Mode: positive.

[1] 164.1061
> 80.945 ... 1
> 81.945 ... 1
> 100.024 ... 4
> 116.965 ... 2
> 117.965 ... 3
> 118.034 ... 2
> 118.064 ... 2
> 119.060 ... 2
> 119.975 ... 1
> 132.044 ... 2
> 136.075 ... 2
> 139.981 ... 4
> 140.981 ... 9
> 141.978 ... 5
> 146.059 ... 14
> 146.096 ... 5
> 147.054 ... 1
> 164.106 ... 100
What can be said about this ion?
Best ion formula, uncertain: C10H14NO+. Observed at 115 s.

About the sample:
Listed for the study as a whole: environmental samples, Synechococcus
Instrument: Q Exactive Plus
Preparation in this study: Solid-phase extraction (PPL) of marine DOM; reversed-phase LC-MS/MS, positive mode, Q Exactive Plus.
Material: algal extract
Method: positive mode MS2, Q Exactive Plus
Data set: DOM Inter-Laboratory-LCMS-2021-Lab030
